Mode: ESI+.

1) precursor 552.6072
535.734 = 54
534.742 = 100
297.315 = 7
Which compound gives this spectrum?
Tentative composition C37H78NO+. Retention time: 74.6 min.

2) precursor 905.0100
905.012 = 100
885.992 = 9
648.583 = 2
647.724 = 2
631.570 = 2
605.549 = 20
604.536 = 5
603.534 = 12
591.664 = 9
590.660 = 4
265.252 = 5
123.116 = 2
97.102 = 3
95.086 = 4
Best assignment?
Low-mass fragments fit 123.116 C9H15+, 97.102 C7H13+, 95.086 C7H11+. Retention time: 74.9 min.

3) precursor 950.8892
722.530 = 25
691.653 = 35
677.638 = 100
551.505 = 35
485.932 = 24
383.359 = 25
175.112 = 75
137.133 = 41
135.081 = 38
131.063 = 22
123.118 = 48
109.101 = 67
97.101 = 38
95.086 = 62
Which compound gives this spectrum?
Low-mass fragments fit 137.133 C10H17+, 123.118 C9H15+, 109.101 C8H13+, 97.101 C7H13+, 95.086 C7H11+. Retention time: 74.6 min.

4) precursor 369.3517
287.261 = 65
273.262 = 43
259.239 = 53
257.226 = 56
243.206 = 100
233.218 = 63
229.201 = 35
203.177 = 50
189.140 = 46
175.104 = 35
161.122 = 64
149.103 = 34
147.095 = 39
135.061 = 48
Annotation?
Composition C27H45+; not identified further. A better scan would help confirm this. Some main peaks are unassigned, so the spectrum may be mixed. Retention time: 75.1 min.

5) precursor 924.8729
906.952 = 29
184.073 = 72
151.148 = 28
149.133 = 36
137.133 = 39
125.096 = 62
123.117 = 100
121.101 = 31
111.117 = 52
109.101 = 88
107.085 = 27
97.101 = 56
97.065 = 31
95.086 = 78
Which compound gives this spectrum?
Low-mass fragments fit 151.148 C11H19+, 149.133 C11H17+, 137.133 C10H17+, 123.117 C9H15+, 121.101 C9H13+, 111.117 C8H15+, 109.101 C8H13+, 107.085 C8H11+, 97.101 C7H13+, 95.086 C7H11+. Retention time: 74.7 min.

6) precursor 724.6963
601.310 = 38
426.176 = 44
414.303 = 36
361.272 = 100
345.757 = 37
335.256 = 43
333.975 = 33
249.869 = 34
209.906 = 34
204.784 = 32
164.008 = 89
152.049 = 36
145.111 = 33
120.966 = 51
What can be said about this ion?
Tentative composition C49H90NO2+. A better scan would help confirm this. Retention time: 75.0 min.

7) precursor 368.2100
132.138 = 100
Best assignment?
Candidate ion formulas, none certain: C16H34NO6S+ (79% of fragment height); C19H31ClN3O2+ (79% of fragment height). Low-mass fragments fit 132.138 C7H18NO+. Retention time: 75.3 min.

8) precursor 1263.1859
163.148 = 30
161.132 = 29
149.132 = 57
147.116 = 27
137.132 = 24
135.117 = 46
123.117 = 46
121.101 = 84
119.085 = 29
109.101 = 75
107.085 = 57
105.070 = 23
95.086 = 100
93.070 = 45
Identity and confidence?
Low-mass fragments fit 163.148 C12H19+, 161.132 C12H17+, 149.132 C11H17+, 137.132 C10H17+, 135.117 C10H15+, 123.117 C9H15+, 121.101 C9H13+, 119.085 C9H11+, 109.101 C8H13+, 107.085 C8H11+, 105.070 C8H9+, 95.086 C7H11+, 93.070 C7H9+. Retention time: 74.9 min.

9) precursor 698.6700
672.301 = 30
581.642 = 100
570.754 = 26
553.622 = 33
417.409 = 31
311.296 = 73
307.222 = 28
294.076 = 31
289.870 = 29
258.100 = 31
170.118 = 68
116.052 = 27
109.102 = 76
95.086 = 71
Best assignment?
Low-mass fragments fit 109.102 C8H13+, 95.086 C7H11+. Retention time: 74.3 min.

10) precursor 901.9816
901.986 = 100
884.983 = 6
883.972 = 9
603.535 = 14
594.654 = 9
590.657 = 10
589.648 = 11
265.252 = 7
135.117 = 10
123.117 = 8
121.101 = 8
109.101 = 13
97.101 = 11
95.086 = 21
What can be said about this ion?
Neutral losses: H2O to 883.972. Low-mass fragments fit 135.117 C10H15+, 123.117 C9H15+, 121.101 C9H13+, 109.101 C8H13+, 97.101 C7H13+, 95.086 C7H11+. Retention time: 74.7 min.

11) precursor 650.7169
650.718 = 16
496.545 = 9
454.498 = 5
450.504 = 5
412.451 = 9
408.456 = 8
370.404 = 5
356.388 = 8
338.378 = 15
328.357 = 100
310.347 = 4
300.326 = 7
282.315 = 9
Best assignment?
Tentative composition C44H92NO+. Confidence 0.68. Retention time: 74.8 min.
Peak assignments: 650.718: C44H92NO+ precursor; 496.545: C33H70NO+; 454.498: C30H64NO+; 450.504: C31H64N+; 412.451: C27H58NO+; 408.456: C28H58N+; 370.404: C24H52NO+; 356.388: C23H50NO+; 338.378: C23H48N+; 328.357: C21H46NO+; 310.347: C21H44N+; 300.326: C19H42NO+; 282.315: C19H40N+

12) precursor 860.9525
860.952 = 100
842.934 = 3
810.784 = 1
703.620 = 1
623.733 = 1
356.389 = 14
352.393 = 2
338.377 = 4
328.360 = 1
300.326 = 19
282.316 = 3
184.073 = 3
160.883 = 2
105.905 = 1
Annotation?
Not annotated. Retention time: 75.2 min.

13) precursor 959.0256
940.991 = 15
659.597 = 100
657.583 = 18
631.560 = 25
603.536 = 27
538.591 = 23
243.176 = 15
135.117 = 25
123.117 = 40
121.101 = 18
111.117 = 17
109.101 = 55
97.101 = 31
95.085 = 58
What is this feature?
Low-mass fragments fit 135.117 C10H15+, 123.117 C9H15+, 111.117 C8H15+, 109.101 C8H13+, 97.101 C7H13+, 95.085 C7H11+. Retention time: 74.6 min.

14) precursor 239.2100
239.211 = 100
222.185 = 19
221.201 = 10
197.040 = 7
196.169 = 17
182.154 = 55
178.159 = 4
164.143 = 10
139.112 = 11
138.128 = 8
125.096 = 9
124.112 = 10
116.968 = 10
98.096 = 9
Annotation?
Ion C14H27N2O+, likely [M+H]+ of C14H26N2O; structure open. Confidence 0.72. Retention time: 74.7 min.
Peak assignments: 239.211: C14H27N2O+ precursor; 222.185: C14H24NO+; 221.201: C14H25N2+; 196.169: C12H22NO+; 182.154: C11H20NO+; 178.159: C12H20N+; 164.143: C11H18N+; 139.112: C9H15O+; 138.128: C9H16N+; 125.096: C8H13O+; 124.112: C8H14N+; 98.096: C6H12N+

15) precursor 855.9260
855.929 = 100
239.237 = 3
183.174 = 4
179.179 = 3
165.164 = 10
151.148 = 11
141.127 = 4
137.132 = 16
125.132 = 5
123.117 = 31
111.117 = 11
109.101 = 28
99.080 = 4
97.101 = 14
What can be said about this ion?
Low-mass fragments fit 165.164 C12H21+, 151.148 C11H19+, 137.132 C10H17+, 125.132 C9H17+, 123.117 C9H15+, 111.117 C8H15+, 109.101 C8H13+, 97.101 C7H13+. Retention time: 74.8 min.

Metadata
Source: Homo sapiens
Instrument: LTQ Orbitrap Velos
Study design: Primary human airway epithelial cells were infected with icMERS-CoV or mock-infected and collected over a time course (0 to 48 h) for lipidomics. The design allows comparison of infected versus mock cells at matched time points.
Time: 36 h
Treatment: mock infection
Extract: MPLEx chloroform/methanol, organic phase
Material: primary human airway epithelial cells
Method: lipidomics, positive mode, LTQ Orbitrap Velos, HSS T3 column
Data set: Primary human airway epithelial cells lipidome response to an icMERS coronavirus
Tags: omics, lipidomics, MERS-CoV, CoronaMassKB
